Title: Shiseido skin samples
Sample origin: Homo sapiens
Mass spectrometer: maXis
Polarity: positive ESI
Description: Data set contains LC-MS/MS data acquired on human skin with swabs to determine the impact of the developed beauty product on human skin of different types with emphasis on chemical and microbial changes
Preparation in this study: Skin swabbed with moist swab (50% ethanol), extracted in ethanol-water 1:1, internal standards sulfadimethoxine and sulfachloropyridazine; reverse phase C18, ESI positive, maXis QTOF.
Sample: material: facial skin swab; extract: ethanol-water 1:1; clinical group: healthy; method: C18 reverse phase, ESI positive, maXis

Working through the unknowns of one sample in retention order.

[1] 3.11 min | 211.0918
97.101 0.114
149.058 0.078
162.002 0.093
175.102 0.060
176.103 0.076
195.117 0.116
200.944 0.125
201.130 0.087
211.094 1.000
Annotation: Ion formula probably C9H16NaO4+. Another ion of the same compound would help confirm this.

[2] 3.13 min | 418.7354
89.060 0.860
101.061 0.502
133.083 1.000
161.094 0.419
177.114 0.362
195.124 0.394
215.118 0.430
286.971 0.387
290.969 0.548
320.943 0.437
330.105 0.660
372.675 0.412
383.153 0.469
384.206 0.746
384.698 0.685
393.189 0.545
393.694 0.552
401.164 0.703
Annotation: Low-mass fragments fit 89.060 C4H9O2+. Often a marker: 89.060 (polyethylene glycol unit); isomers are possible.

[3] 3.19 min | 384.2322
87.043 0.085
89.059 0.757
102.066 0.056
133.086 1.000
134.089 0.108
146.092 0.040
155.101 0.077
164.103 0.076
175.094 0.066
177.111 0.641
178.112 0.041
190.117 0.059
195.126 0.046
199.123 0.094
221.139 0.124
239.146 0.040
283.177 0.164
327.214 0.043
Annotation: Low-mass fragments fit 89.059 C4H9O2+, 87.043 C4H7O2+. Often a marker: 89.059 (polyethylene glycol unit); isomers are possible.

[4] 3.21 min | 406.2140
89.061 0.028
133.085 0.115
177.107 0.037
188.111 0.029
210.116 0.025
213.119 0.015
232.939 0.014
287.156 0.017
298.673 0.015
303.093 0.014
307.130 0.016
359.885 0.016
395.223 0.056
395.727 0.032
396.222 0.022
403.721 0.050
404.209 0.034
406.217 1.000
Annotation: Low-mass fragments fit 89.061 C4H9O2+. Often a marker: 89.061 (polyethylene glycol unit); isomers are possible.

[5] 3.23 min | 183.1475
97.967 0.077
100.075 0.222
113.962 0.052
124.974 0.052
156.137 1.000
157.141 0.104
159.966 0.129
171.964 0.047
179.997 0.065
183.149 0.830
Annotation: Likely formula C10H18N2O ([M+H]+, ion C10H19N2O+). A better scan would help confirm this.
Assigned peaks: 183.149 = C10H19N2O+ precursor; 156.137 = C9H18NO+ loss of HCN; 100.075 = C5H10NO+ loss of C5H9N

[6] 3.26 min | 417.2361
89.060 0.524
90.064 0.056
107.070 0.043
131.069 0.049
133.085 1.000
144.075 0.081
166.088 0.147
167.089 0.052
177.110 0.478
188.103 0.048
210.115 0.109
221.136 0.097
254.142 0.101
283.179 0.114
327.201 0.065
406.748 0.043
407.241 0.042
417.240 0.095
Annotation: Reads as magnesium adduct ion (MgC13H37N4O9+).

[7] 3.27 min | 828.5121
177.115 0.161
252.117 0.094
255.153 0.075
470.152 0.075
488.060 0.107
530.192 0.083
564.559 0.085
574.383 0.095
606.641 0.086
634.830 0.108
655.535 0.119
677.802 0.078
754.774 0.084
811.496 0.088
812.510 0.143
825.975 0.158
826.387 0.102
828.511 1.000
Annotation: Ion formula probably C36H78NO19+. A better scan would help confirm this.

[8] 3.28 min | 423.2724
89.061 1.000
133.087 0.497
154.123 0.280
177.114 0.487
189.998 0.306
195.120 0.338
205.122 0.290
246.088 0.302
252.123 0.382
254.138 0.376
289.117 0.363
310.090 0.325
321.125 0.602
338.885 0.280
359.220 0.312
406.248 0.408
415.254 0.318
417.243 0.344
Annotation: Neutral losses: NH3 to 406.248. Low-mass fragments fit 89.061 C4H9O2+. Often a marker: 89.061 (polyethylene glycol unit); isomers are possible.

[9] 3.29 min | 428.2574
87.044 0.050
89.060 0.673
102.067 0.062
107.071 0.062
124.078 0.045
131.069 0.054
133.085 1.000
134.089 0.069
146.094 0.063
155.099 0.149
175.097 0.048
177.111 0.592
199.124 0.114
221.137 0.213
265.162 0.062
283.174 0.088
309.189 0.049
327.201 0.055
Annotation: Low-mass fragments fit 89.060 C4H9O2+, 87.044 C4H7O2+. Often a marker: 89.060 (polyethylene glycol unit); isomers are possible.

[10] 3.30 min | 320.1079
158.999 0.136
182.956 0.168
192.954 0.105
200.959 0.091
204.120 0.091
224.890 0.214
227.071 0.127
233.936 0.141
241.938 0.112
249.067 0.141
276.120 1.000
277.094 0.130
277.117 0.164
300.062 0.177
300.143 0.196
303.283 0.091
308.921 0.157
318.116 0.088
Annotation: Ion formula probably C14H19NNaO6+. A better scan would help confirm this. Much of the strong signal is not assigned to this ion.

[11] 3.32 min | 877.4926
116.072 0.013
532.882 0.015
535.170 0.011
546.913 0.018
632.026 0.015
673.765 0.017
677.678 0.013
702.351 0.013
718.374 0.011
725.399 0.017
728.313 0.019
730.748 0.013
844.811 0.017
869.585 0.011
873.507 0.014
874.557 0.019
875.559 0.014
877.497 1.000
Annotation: Ion formula probably C38H78NaO20+. Another ion of the same compound would help confirm this.

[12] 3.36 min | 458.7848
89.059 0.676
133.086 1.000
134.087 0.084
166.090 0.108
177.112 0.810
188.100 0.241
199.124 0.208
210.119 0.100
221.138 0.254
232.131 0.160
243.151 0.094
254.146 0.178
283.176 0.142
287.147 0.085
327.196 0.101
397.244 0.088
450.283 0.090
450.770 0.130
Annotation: Low-mass fragments fit 89.059 C4H9O2+. Often a marker: 89.059 (polyethylene glycol unit); isomers are possible.

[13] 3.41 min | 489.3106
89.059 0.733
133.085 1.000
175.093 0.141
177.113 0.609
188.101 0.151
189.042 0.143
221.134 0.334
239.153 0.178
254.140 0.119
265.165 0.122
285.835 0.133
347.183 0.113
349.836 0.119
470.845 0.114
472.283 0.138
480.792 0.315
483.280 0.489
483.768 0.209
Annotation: Candidate ion formulas, none certain: C23H45N4O5S+ 0.15. Neutral losses: NH3 to 472.283. Low-mass fragments fit 89.059 C4H9O2+. Often a marker: 89.059 (polyethylene glycol unit); isomers are possible.

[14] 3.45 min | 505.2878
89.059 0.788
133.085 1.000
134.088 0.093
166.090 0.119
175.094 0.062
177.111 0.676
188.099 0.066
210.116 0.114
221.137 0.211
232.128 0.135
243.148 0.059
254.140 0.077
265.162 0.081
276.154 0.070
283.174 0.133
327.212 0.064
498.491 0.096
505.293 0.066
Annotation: Ion formula probably C21H45O13+. A better scan would help confirm this.
Assigned peaks: 283.174 = C12H27O7+; 221.137 = C10H21O5+; 177.111 = C8H17O4+; 133.085 = C6H13O3+; 89.059 = C4H9O2+

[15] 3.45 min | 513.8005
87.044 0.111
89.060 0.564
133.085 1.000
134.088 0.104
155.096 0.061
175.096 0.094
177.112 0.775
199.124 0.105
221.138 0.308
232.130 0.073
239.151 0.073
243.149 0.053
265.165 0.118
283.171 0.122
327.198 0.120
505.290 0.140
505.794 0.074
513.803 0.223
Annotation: Low-mass fragments fit 89.060 C4H9O2+, 87.044 C4H7O2+. Often a marker: 89.060 (polyethylene glycol unit); isomers are possible.

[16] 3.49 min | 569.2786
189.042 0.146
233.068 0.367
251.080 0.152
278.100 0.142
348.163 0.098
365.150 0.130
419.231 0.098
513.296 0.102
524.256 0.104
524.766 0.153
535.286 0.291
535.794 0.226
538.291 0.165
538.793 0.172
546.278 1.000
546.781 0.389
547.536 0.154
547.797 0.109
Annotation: Neutral losses: H2S to 535.286, CH3NO to 524.256.

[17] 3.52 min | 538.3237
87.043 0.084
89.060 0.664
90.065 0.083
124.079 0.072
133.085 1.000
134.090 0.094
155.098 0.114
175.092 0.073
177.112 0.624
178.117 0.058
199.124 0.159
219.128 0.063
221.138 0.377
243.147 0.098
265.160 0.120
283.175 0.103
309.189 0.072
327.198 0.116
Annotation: Low-mass fragments fit 89.060 C4H9O2+, 87.043 C4H7O2+. Often a marker: 89.060 (polyethylene glycol unit); isomers are possible.

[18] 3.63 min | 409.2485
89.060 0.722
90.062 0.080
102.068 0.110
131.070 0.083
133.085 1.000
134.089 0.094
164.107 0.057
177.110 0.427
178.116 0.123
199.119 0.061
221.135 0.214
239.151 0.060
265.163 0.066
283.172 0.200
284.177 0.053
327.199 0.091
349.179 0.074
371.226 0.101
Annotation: Ion formula probably C19H37O9+. A better scan would help confirm this.
Possible structures for C19H36O9 [M+H]+ (probability): 25% C#CCOCCOCCOCCOCCOCCOCCOCCOCCO; 75% other
Assigned peaks: 371.226 = C16H35O9+ loss of C3H2; 327.199 = C14H31O8+ loss of C5H6O; 283.172 = C12H27O7+ loss of C7H10O2; 265.163 = C12H25O6+ loss of C7H12O3; 239.151 = C10H23O6+ loss of C9H14O3; 221.135 = C17H17+ loss of C2H20O9; 133.085 = C6H13O3+; 131.070 = C6H11O3+; 89.060 = C4H9O2+

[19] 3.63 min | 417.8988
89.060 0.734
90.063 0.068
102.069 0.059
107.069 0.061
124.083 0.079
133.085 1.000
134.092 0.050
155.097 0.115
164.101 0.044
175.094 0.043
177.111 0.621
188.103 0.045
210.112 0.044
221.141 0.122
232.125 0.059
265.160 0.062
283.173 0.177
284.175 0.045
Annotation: Low-mass fragments fit 107.069 C4H11O3+, 89.060 C4H9O2+. Often a marker: 89.060 (polyethylene glycol unit); isomers are possible.

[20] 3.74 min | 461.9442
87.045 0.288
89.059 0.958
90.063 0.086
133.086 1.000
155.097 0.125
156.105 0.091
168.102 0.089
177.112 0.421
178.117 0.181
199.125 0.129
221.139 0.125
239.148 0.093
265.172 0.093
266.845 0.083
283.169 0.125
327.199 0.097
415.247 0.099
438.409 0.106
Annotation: Low-mass fragments fit 89.059 C4H9O2+, 87.045 C4H7O2+. Often a marker: 89.059 (polyethylene glycol unit); isomers are possible.

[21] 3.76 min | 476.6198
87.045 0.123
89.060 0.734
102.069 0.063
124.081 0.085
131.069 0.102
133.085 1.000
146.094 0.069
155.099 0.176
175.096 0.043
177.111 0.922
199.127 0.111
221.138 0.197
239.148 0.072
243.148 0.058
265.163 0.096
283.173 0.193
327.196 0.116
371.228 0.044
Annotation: Low-mass fragments fit 89.060 C4H9O2+, 87.045 C4H7O2+. Often a marker: 89.060 (polyethylene glycol unit); isomers are possible.

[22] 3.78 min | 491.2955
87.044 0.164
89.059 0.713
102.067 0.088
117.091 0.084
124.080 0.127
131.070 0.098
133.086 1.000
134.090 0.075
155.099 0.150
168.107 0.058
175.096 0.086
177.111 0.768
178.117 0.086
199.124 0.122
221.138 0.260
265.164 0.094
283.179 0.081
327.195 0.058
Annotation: Low-mass fragments fit 89.059 C4H9O2+, 87.044 C4H7O2+. Often a marker: 89.059 (polyethylene glycol unit); isomers are possible.

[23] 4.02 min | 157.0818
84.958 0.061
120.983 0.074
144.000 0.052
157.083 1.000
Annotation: Ion formula probably C6H14NaO3+. A better scan would help confirm this.

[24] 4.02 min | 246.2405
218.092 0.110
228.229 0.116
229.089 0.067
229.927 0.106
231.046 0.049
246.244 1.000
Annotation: Ion formula probably C14H32NO2+. A better scan would help confirm this.

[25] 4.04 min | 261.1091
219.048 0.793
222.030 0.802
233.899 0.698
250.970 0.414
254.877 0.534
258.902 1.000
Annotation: Ion formula probably C13H18NaO4+. A better scan would help confirm this.
